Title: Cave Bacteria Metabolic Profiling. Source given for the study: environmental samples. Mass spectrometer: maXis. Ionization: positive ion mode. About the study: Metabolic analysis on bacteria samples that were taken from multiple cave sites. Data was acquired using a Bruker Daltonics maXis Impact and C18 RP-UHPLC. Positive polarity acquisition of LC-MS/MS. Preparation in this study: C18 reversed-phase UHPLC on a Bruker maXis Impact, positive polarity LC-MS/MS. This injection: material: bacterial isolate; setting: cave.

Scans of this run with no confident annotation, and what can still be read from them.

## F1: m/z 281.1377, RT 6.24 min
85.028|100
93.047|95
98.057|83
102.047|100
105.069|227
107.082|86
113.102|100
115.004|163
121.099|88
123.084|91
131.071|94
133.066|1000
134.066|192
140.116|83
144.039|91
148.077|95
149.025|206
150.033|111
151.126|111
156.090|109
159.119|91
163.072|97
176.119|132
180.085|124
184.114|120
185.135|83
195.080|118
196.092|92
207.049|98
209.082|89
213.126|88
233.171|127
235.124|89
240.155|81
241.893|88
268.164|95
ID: Tentative composition C15H21O5+. Confidence 0.79.
Peak formulas, by exact mass: 209.082 C11H13O4+ (loss of C4H8O) | 195.080 C14H11O+ (loss of CH10O4) | 149.025 C8H5O3+ | 133.066 C9H9O+ | 131.071 C6H11O3+ | 115.004 C4H3O4+ | 105.069 C8H9+ | 85.028 C4H5O2+

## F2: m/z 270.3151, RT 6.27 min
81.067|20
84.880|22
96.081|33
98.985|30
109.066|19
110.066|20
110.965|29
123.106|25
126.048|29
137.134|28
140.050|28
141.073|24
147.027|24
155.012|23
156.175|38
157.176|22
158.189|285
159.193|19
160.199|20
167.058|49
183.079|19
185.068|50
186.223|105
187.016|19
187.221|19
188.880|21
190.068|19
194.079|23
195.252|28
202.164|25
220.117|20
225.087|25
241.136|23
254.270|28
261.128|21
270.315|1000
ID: Tentative composition C18H40N+. Class: Organonitrogen compounds. Confidence 0.89.
Peak formulas, by exact mass: 270.315 C18H40N+ (precursor) | 186.223 C12H28N+ (loss of C6H12) | 158.189 C10H24N+ | 156.175 C10H22N+

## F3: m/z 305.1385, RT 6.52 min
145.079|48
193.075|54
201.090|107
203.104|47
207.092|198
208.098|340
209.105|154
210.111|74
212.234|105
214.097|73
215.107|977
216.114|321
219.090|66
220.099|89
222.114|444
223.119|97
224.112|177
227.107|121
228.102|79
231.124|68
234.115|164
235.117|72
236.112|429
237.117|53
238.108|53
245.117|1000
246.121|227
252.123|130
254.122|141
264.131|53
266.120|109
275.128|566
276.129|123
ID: Likely calcium adduct ion: CaC12H24N3O2Na+. Confidence 0.64.

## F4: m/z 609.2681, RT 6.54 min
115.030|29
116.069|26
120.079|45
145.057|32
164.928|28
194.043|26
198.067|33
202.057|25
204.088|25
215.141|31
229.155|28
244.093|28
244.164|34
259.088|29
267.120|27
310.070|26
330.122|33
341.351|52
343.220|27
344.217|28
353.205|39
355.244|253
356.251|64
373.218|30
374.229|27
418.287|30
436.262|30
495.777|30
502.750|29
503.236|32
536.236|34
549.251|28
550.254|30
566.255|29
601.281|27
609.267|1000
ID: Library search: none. No formula scored well. Precursor loses C2H4O2 to 549.251. Fragments with one fitting formula: 116.069 C5H10NO2+.

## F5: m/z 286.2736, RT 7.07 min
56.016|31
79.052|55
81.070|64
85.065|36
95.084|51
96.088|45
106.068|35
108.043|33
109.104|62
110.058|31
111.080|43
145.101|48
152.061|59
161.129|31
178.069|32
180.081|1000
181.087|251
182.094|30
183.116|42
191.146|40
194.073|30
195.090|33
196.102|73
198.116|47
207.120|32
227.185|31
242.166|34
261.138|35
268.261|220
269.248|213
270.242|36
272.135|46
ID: Tentative composition C17H36NO2+. Some main peaks are unassigned, so the spectrum may be mixed.

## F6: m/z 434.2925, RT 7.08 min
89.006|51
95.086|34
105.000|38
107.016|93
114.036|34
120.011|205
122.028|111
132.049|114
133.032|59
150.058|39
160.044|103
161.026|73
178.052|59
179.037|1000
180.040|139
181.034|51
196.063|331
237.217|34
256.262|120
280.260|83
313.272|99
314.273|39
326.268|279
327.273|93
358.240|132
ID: [M+H]+ of C22H43NO5S; a weak lead is CCCCCCCCCCCCCCCC(=O)NC(CSCC(O)CO)C(=O)O or something close to it. Class: Carboxylic acids and derivatives. Confidence 0.62.
Possible structures for C22H43NO5S [M+H]+ (probability): CCCCCCCCCCCCCCCC(=O)NC(CSCC(O)CO)C(=O)O (62%) | CCCCCCCCCCCCCCCC(=O)NC(CSC(CO)CO)C(=O)O (5%) | something else (33%)
Peak formulas, by exact mass: 358.240 C19H36NO3S+ (loss of C3H8O2) | 326.268 C19H36NO3+ | 313.272 C19H37O3+ | 280.260 C18H34NO+ | 256.262 C16H34NO+ | 196.063 C6H14NO4S+ | 179.037 C6H11O4S+ | 178.052 C6H12NO3S+ | 161.026 C6H9O3S+ | 160.044 C6H10NO2S+ | 133.032 C5H9O2S+ | 132.049 C5H10NOS+ | 122.028 C3H8NO2S+ | 120.011 C3H6NO2S+ | 107.016 C3H7O2S+ | 89.006 C3H5OS+

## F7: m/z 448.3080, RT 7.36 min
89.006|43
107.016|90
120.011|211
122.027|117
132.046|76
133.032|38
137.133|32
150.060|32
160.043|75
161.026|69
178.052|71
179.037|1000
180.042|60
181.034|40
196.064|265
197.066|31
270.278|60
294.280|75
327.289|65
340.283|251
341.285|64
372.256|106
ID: Tentative composition C23H46NO5S+. Another ion of the same compound would help confirm this. Confidence 0.58.
Peak formulas, by exact mass: 372.256 C20H38NO3S+ (loss of C3H8O2) | 340.283 C20H38NO3+ | 327.289 C20H39O3+ | 294.280 C19H36NO+ | 270.278 C17H36NO+ | 196.064 C6H14NO4S+ | 179.037 C6H11O4S+ | 178.052 C6H12NO3S+ | 161.026 C6H9O3S+ | 160.043 C6H10NO2S+ | 132.046 C5H10NOS+ | 122.027 C3H8NO2S+ | 120.011 C3H6NO2S+ | 107.016 C3H7O2S+ | 89.006 C3H5OS+

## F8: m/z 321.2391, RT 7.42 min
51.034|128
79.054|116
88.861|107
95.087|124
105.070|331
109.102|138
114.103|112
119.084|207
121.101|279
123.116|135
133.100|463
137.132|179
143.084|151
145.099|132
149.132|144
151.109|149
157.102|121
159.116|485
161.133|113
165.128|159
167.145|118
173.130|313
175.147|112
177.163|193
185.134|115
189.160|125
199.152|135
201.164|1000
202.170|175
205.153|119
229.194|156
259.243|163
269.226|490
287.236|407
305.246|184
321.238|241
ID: Tentative composition C20H33O3+. Confidence 0.61.
Peak formulas, by exact mass: 321.238 C20H33O3+ (precursor) | 259.243 C19H31+ (loss of CH2O3) | 229.194 C17H25+ (loss of C3H8O3) | 201.164 C15H21+ | 177.163 C13H21+ | 175.147 C13H19+ | 167.145 C11H19O+ | 165.128 C11H17O+ | 161.133 C12H17+ | 159.116 C12H15+ | 157.102 C12H13+ | 149.132 C11H17+ | 143.084 C11H11+ | 137.132 C10H17+ | 133.100 C10H13+ | 123.116 C9H15+ | 121.101 C9H13+ | 119.084 C9H11+ | 109.102 C8H13+ | 105.070 C8H9+ | 95.087 C7H11+ | 79.054 C6H7+

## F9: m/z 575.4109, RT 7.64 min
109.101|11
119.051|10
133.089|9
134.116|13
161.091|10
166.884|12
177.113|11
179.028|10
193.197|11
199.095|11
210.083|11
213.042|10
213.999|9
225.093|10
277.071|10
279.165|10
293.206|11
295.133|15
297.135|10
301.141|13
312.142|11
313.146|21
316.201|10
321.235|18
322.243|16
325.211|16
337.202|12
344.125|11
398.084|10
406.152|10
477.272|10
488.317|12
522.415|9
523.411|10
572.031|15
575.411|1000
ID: Tentative composition C29H60NaO9+. Another ion of the same compound would help confirm this.

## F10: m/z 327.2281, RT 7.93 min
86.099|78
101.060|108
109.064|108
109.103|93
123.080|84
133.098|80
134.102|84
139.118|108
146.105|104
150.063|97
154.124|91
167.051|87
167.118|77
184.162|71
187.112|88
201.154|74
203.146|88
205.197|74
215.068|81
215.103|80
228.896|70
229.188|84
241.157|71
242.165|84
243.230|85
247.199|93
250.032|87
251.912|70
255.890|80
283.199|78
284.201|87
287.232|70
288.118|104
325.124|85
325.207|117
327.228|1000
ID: Ion formula C20H32NaO2+; adduct and structure open. Another ion of the same compound would help confirm this.

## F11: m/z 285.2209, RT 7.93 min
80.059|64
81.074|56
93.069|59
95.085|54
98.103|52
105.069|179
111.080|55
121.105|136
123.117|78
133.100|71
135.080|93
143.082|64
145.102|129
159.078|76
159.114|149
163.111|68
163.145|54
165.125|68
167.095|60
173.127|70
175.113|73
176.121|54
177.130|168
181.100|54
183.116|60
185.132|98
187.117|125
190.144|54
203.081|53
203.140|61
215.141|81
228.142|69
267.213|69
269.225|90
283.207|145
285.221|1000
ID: Tentative composition C20H29O+.

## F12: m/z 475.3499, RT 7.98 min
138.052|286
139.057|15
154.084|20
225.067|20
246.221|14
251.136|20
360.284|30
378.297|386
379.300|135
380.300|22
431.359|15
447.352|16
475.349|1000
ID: Tentative composition C28H47N2O4+. Another ion of the same compound would help confirm this. Confidence 0.59.
Peak formulas, by exact mass: 475.349 C28H47N2O4+ (precursor) | 378.297 C23H40NO3+ (loss of C5H7NO) | 251.136 C13H19N2O3+

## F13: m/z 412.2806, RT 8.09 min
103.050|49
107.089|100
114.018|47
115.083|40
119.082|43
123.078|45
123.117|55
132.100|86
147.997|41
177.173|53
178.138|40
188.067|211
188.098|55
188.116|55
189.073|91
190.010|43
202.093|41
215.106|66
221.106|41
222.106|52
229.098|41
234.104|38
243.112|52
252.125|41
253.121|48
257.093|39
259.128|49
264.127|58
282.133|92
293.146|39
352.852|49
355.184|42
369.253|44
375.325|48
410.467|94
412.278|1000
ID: Ion formula C24H39NNaO3+; adduct and structure open. Another ion of the same compound would help confirm this.

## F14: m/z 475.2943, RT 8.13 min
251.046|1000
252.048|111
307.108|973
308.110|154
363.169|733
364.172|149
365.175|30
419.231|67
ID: [M+H]+ of C28H43O4P; best candidate, uncertain: bis(2,4-ditert-butylphenyl) hydrogen phosphate, CC(C)(C)c1ccc(OP(=O)(O)Oc2ccc(C(C)(C)C)cc2C(C)(C)C)c(C(C)(C)C)c1. Confidence 0.57.
Possible structures for C28H43O4P [M+H]+ (probability): bis(2,4-ditert-butylphenyl) hydrogen phosphate, CC(C)(C)c1ccc(OP(=O)(O)Oc2ccc(C(C)(C)C)cc2C(C)(C)C)c(C(C)(C)C)c1 (57%) | something else (43%)
Peak formulas, by exact mass: 419.231 C24H36O4P+ (loss of C4H8) | 363.169 C20H28O4P+ | 307.108 C16H20O4P+ | 251.046 C12H12O4P+

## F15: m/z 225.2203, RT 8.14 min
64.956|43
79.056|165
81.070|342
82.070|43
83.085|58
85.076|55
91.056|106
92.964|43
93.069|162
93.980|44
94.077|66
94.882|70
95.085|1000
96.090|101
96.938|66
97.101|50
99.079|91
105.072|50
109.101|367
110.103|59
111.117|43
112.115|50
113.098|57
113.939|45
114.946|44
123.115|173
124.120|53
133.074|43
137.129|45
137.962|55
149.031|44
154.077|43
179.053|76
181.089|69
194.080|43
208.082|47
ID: Tentative composition C15H29O+. Confidence 0.89.
Peak formulas, by exact mass: 113.098 C7H13O+ | 111.117 C8H15+ | 109.101 C8H13+ | 99.079 C6H11O+ | 97.101 C7H13+ | 95.085 C7H11+ | 93.069 C7H9+ | 83.085 C6H11+ | 81.070 C6H9+ | 79.056 C6H7+
